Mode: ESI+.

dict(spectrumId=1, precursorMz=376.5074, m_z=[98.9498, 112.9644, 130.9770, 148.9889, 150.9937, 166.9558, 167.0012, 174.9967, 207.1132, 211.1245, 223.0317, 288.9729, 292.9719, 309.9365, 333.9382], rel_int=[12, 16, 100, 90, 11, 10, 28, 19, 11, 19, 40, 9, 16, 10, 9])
Likely inorganic or metal-containing ion. RT 3.8 min.

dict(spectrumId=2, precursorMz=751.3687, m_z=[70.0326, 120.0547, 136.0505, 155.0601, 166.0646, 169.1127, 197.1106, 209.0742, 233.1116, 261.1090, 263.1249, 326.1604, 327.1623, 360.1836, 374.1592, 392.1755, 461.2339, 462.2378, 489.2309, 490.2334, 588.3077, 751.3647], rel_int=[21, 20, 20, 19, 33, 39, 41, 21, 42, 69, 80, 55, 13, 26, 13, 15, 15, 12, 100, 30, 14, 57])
Best ion formula, uncertain: C38H51N6O10+. This spectrum alone may not be enough to confirm it. RT 3.1 min.
Annotated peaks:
120.0547 C6H6N3+
136.0505 C6H6N3O+
155.0601 C10H7N2+
166.0646 C12H8N+
263.1249 C11H15N6O2+
360.1836 C23H24N2O2+•
374.1592 C20H24NO6+
392.1755 C26H22N3O+
461.2339 C18H33N6O8+
462.2378 C27H32N3O4+
489.2309 C19H33N6O9+
588.3077 C34H42N3O6+ (C4H9N3O4 lost)
751.3647 precursor
Ranked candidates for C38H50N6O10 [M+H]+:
CC(C)C(NC(=O)C1CCCN1C(=O)C(N)Cc1ccc(O)cc1)C(=O)NC(CCC(=O)O)C(=O)N1CCCC1C(=O)NC(Cc1ccccc1)C(=O)O 0.35
something else 0.65

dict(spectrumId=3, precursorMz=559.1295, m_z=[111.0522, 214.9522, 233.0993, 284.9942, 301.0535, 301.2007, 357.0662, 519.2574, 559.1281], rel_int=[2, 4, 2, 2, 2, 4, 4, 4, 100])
Best ion formula, uncertain: C26H25ClN6NaO3S+. A better scan would help confirm this. RT 6.2 min.
Annotated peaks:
111.0522 C3H8N2NaO+
233.0993 C14H17OS+
559.1281 precursor
Ranked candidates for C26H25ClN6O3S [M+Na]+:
N#CCCN(C1CCCC1)S(=O)(=O)c1ccc(Nc2ncc3c(n2)-c2ccc(Cl)cc2NC(=O)C3)cc1 0.08
[C-]#[N+]CCN(C1CCCC1)S(=O)(=O)c1ccc(Nc2ncc3c(n2)-c2ccc(Cl)cc2NC(=O)C3)cc1 0.03
something else 0.89

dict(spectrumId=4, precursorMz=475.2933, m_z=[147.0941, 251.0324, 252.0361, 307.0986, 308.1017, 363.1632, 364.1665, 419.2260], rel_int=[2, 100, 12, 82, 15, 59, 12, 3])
Best ion formula, uncertain: C26H35N8O+. This ion alone may not settle the call. Some main peaks are unassigned, so the spectrum may be mixed. RT 5.7 min.

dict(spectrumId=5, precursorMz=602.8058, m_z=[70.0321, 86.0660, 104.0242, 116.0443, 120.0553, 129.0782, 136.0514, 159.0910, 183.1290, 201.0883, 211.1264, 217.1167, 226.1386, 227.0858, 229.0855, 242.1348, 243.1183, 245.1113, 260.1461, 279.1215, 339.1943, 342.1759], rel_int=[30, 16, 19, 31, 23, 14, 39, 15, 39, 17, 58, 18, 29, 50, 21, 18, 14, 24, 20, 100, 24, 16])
No confident match or formula. RT 3.1 min.

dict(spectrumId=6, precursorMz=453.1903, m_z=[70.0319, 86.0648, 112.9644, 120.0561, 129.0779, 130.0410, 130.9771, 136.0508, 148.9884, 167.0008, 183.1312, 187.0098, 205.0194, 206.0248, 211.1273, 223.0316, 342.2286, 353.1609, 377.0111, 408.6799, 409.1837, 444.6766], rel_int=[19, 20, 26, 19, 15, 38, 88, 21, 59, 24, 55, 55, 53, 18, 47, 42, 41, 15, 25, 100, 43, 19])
No confident match or formula. RT 3.3 min.

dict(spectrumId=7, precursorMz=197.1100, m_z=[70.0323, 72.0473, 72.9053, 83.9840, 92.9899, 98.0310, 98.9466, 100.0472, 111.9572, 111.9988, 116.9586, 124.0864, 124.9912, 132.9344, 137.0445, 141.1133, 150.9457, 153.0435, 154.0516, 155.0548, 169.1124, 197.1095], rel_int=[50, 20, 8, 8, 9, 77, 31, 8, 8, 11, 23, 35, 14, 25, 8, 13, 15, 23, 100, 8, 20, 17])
Unknown. RT 4.2 min.

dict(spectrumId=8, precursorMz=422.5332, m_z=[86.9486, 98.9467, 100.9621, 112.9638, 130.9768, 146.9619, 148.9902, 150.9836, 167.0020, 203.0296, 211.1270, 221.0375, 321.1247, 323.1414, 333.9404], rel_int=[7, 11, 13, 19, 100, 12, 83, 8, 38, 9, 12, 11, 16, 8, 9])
Likely inorganic or metal-containing ion. RT 5.2 min.

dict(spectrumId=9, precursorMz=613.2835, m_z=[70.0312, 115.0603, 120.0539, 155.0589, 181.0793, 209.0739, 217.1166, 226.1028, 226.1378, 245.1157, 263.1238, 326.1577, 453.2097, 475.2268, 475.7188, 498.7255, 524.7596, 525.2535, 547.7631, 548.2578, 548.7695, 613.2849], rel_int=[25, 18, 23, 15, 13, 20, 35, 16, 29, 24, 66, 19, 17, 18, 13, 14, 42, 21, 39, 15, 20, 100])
No confident match or formula. RT 3.2 min.

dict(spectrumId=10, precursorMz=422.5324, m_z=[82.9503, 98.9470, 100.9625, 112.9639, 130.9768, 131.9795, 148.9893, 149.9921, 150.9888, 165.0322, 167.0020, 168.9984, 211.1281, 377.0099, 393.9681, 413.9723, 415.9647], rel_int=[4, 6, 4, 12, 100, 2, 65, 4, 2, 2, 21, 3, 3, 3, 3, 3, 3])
Likely inorganic or metal-containing ion. RT 3.9 min.

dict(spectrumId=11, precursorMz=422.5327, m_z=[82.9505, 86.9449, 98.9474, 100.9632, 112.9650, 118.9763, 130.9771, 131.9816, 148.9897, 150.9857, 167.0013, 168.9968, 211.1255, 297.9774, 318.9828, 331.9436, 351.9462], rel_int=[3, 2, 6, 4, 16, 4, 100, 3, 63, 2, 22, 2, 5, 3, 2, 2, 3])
Likely inorganic or metal-containing ion. RT 4.4 min.

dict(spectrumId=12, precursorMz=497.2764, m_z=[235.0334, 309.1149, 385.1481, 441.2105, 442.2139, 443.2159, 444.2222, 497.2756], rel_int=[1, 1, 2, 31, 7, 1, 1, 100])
Best ion formula, uncertain: C26H34N8NaO+. A better scan would help confirm this. RT 5.7 min.

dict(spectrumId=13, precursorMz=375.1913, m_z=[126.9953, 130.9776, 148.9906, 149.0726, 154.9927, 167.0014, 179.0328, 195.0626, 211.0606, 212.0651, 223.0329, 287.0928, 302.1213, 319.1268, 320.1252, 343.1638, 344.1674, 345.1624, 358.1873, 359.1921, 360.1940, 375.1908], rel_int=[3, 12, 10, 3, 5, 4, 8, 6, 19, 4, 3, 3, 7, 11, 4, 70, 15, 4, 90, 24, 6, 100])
Best ion formula, uncertain: C20H27N2O5+. This ion alone may not settle the call. RT 4.6 min.

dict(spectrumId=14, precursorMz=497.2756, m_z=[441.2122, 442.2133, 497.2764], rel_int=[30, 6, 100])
Best ion formula, uncertain: C26H34N8NaO+. A better scan would help confirm this. RT 5.6 min.
Annotated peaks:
441.2122 C22H26N8NaO+ (C4H8 lost)
497.2764 precursor

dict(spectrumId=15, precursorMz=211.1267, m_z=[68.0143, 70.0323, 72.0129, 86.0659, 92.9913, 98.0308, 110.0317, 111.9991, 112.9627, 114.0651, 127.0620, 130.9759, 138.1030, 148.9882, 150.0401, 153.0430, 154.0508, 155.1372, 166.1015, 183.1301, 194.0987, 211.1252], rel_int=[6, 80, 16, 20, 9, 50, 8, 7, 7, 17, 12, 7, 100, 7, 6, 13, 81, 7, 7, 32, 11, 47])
Mass differences fit NH3 to 194.0987. RT 4.5 min.

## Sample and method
Study organism: Skin microbe isolates
Acquired on: impact HD
Sample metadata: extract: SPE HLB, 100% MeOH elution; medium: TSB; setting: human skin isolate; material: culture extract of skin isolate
Dataset: Human Skin Microbiome Isolates
MassIVE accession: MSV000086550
